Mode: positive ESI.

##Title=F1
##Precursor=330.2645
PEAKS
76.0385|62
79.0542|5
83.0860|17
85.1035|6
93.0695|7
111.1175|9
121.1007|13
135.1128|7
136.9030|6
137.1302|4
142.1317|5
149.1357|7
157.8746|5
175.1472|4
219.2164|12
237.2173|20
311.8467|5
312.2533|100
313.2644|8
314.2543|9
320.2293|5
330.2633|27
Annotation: [M+H]+ of C18H35NO4; a weak lead is 3-hydroxyhexadecanoyl glycine, CCCCCCCCCCCCCC(O)CC(=O)NCC(=O)O or something close to it. This scan alone may not settle the call. Retention time: 6.0 min.
Candidates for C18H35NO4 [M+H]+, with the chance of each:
- 3-hydroxyhexadecanoyl glycine, CCCCCCCCCCCCCC(O)CC(=O)NCC(=O)O 18%
- not listed 82%
Assigned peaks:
- 76.0385 C2H6NO2+
- 79.0542 C6H7+
- 83.0860 C6H11+
- 93.0695 C7H9+
- 111.1175 C8H15+
- 121.1007 C9H13+
- 175.1472 C13H19+
- 312.2533 C18H34NO3+
- 330.2633 precursor

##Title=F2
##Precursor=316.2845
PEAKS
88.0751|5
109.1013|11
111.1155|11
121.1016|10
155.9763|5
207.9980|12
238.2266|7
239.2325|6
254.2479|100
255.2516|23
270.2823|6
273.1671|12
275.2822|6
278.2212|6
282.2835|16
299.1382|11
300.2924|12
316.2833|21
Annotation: Likely formula C18H37NO3 ([M+H]+, ion C18H38NO3+). Retention time: 6.0 min.
Candidates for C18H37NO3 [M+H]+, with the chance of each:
- N-[2-(2-hydroxyethoxy)ethyl]tetradecanamide, CCCCCCCCCCCCCC(=O)NCCOCCO 25%
- N-(2-hydroxyethoxy)hexadecanamide, CCCCCCCCCCCCCCCC(=O)NOCCO 4%
- not listed 71%
Assigned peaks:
- 88.0751 C4H10NO+
- 109.1013 C8H13+
- 121.1016 C9H13+
- 254.2479 C16H32NO+
- 316.2833 precursor

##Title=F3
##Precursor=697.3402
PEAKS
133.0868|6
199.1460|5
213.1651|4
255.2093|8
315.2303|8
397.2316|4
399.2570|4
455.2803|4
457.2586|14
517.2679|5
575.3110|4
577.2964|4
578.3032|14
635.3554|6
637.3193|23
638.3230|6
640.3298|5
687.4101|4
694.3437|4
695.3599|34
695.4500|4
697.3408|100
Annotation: Ion formula probably C33H54NaO14+. This scan alone may not settle the call. Retention time: 6.0 min.
Assigned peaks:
- 133.0868 C6H13O3+
- 399.2570 C18H39O9+
- 457.2586 C25H38NaO6+
- 577.2964 C29H46NaO10+
- 578.3032 C29H47NaO10+•
- 637.3193 C31H50NaO12+
- 697.3408 precursor

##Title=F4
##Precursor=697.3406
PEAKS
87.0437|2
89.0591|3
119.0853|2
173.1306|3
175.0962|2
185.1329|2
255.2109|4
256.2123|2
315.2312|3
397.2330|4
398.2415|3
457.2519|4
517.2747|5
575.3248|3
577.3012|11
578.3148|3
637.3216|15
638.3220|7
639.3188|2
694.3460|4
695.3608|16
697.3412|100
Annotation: Ion formula probably C33H54NaO14+. This scan alone may not settle the call. Retention time: 6.1 min.
Assigned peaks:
- 87.0437 C4H7O2+
- 89.0591 C4H9O2+
- 119.0853 C9H11+
- 175.0962 C8H15O4+
- 185.1329 C14H17+
- 255.2109 C19H27+
- 397.2330 C23H34NaO4+
- 398.2415 C23H35NaO4+•
- 517.2747 C27H42NaO8+
- 697.3412 precursor

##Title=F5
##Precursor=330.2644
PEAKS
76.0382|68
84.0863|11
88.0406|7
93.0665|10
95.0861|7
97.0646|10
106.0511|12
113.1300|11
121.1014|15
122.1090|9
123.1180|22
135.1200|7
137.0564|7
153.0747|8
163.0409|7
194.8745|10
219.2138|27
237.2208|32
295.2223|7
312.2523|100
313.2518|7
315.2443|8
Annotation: Composition C18H36NO4+; not identified further. This scan alone may not settle the call. Retention time: 6.1 min.

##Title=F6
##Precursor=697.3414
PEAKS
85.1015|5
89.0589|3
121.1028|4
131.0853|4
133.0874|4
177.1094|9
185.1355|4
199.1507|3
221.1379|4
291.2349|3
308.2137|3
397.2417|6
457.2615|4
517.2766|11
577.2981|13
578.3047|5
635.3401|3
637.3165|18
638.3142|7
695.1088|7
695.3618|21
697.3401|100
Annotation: Ion formula probably C33H54NaO14+. This scan alone may not settle the call. Retention time: 6.1 min.

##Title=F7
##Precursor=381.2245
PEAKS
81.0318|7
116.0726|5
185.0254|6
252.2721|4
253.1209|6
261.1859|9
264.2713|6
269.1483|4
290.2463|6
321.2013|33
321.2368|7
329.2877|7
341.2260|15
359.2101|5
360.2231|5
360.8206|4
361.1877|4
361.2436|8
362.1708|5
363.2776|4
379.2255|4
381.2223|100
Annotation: Ion formula probably C19H34NaO6+. This scan alone may not settle the call. Retention time: 6.1 min.

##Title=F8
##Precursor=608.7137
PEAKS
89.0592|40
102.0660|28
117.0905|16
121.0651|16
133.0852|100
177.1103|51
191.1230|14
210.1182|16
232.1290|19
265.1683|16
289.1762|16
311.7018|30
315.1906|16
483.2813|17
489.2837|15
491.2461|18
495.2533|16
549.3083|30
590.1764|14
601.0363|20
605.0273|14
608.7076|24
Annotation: By mass alone: 121.0651 C8H9O+, 102.0660 C3H8N3O+, 89.0592 C4H9O2+. Often a marker: 89.0592 (polyethylene glycol unit); isomers are possible. Retention time: 6.1 min.

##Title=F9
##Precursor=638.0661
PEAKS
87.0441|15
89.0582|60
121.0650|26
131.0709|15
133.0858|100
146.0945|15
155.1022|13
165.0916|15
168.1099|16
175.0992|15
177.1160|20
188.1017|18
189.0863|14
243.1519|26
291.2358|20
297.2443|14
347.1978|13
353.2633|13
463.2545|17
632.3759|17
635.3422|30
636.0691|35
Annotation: By mass alone: 131.0709 C6H11O3+, 121.0650 C8H9O+, 87.0441 C4H7O2+. Retention time: 6.1 min.

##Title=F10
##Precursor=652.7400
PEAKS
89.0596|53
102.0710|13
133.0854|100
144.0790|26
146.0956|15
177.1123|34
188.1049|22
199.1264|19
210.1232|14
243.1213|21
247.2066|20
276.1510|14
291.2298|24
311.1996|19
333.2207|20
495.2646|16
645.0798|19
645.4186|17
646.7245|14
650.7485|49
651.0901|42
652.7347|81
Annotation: By mass alone: 146.0956 C10H12N+, 89.0596 C4H9O2+. Often a marker: 89.0596 (polyethylene glycol unit); isomers are possible. Retention time: 6.1 min.

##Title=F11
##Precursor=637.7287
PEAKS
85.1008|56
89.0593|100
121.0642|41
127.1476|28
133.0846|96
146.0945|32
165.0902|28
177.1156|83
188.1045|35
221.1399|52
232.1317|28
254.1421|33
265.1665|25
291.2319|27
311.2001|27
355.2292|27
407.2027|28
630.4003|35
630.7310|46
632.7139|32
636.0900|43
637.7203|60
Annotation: By mass alone: 127.1476 C9H19+, 89.0593 C4H9O2+, 85.1008 C6H13+. Often a marker: 89.0593 (polyethylene glycol unit); isomers are possible. Retention time: 6.1 min.

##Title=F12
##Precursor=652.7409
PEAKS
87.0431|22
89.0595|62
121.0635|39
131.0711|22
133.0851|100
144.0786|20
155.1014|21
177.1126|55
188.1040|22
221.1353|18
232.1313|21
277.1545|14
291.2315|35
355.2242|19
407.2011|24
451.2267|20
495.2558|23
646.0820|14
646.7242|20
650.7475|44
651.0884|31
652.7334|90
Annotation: By mass alone: 131.0711 C6H11O3+, 89.0595 C4H9O2+, 87.0431 C4H7O2+. Often a marker: 89.0595 (polyethylene glycol unit); isomers are possible. Retention time: 6.1 min.

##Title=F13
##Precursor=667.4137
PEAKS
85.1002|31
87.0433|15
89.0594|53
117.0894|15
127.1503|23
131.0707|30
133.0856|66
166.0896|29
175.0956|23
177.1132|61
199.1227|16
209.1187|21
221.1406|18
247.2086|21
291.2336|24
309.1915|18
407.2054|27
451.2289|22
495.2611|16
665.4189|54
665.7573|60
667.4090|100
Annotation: By mass alone: 131.0707 C6H11O3+, 89.0594 C4H9O2+, 87.0433 C4H7O2+, 85.1002 C6H13+. Often a marker: 89.0594 (polyethylene glycol unit); isomers are possible. Retention time: 6.1 min.

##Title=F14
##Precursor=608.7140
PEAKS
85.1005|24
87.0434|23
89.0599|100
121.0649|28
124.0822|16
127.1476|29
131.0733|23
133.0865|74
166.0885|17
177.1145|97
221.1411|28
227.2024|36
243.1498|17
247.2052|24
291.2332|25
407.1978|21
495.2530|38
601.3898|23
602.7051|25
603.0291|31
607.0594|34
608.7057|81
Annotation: By mass alone: 133.0865 C6H13O3+, 127.1476 C9H19+, 89.0599 C4H9O2+, 87.0434 C4H7O2+, 85.1005 C6H13+. Often a marker: 133.0865 (polyethylene glycol unit), 89.0599 (polyethylene glycol unit); isomers are possible. Retention time: 6.1 min.

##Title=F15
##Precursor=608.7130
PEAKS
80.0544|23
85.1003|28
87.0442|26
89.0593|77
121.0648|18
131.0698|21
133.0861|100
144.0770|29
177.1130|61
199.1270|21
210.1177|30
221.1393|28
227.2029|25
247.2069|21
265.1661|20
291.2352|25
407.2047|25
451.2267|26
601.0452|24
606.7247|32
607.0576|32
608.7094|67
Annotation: By mass alone: 89.0593 C4H9O2+, 87.0442 C4H7O2+, 85.1003 C6H13+. Often a marker: 89.0593 (polyethylene glycol unit); isomers are possible. Retention time: 6.1 min.

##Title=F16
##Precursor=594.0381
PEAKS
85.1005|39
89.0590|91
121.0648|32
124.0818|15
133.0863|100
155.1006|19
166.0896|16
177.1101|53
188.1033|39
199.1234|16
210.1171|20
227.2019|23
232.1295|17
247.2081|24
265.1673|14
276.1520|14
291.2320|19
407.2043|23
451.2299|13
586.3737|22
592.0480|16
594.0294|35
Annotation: By mass alone: 133.0863 C6H13O3+, 89.0590 C4H9O2+, 85.1005 C6H13+. Often a marker: 133.0863 (polyethylene glycol unit), 89.0590 (polyethylene glycol unit); isomers are possible. Retention time: 6.1 min.

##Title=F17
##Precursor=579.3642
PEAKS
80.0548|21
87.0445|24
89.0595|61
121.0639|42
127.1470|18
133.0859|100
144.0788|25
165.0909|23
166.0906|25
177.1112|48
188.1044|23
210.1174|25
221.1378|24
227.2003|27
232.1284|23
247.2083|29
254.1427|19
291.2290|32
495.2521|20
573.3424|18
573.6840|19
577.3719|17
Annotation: By mass alone: 89.0595 C4H9O2+, 87.0445 C4H7O2+. Often a marker: 89.0595 (polyethylene glycol unit); isomers are possible. Retention time: 6.1 min.

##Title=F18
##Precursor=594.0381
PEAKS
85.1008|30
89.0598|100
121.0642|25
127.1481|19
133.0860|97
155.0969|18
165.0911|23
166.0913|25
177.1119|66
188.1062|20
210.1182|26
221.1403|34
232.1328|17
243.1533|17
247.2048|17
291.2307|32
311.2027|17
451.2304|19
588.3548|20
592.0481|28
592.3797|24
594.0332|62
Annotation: By mass alone: 127.1481 C9H19+, 89.0598 C4H9O2+, 85.1008 C6H13+. Often a marker: 89.0598 (polyethylene glycol unit); isomers are possible. Retention time: 6.1 min.

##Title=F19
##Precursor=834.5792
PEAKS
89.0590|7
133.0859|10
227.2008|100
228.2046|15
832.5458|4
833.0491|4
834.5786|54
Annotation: Likely CCCCCCCCCCCC(=O)OCCOCCOCCOCCOCCOCCOCCOCCOCCOCCOCCOCCOCCOCCO or a close isomer (C40H80O16, [M+NH4]+). Class: Fatty Acyls. Retention time: 6.2 min.
Candidates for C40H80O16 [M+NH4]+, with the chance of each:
- CCCCCCCCCCCC(=O)OCCOCCOCCOCCOCCOCCOCCOCCOCCOCCOCCOCCOCCOCCO 76%
- not listed 24%
Assigned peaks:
- 89.0590 C4H9O2+
- 133.0859 C6H13O3+
- 227.2008 C14H27O2+
- 834.5786 precursor

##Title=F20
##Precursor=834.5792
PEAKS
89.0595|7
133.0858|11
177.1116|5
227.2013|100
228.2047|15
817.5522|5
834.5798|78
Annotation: Likely CCCCCCCCCCCC(=O)OCCOCCOCCOCCOCCOCCOCCOCCOCCOCCOCCOCCOCCOCCO or a close isomer (C40H80O16, [M+NH4]+). Class: Fatty Acyls. Retention time: 6.2 min.
Candidates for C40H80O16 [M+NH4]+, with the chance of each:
- CCCCCCCCCCCC(=O)OCCOCCOCCOCCOCCOCCOCCOCCOCCOCCOCCOCCOCCOCCO 76%
- not listed 24%
Assigned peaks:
- 89.0595 C4H9O2+
- 133.0858 C6H13O3+
- 177.1116 C8H17O4+
- 227.2013 C14H27O2+
- 817.5522 C40H81O16+
- 834.5798 precursor

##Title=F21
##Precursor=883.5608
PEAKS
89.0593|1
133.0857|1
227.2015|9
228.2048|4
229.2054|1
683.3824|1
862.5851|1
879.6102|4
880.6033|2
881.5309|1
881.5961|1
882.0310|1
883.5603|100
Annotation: [M+Na]+ of C42H84O17; a weak lead is CCCCCCCCCCCC(=O)OCCOCCOCCOCCOCCOCCOCCOCCOCCOCCOCCOCCOCCOCCOCCO or something close to it. Retention time: 6.2 min.

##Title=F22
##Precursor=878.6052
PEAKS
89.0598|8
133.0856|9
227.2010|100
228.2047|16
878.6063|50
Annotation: Likely CCCCCCCCCCCC(=O)OCCOCCOCCOCCOCCOCCOCCOCCOCCOCCOCCOCCOCCOCCOCCO or a close isomer (C42H84O17, [M+NH4]+). Class: Fatty Acyls. Retention time: 6.2 min.
Candidates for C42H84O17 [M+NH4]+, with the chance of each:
- CCCCCCCCCCCC(=O)OCCOCCOCCOCCOCCOCCOCCOCCOCCOCCOCCOCCOCCOCCOCCO 76%
- not listed 24%
Assigned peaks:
- 89.0598 C4H9O2+
- 133.0856 C6H13O3+
- 227.2010 C14H27O2+
- 878.6063 precursor

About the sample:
Species: Homo sapiens
Instrument: maXis impact HD
Study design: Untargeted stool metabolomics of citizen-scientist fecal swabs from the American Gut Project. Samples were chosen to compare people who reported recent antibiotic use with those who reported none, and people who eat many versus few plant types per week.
Extract: 90% ethanol-water
Material: stool (fecal swab)
Method: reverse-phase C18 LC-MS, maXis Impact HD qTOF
Data set: American Gut Phase 1 - Metabolomics
MassIVE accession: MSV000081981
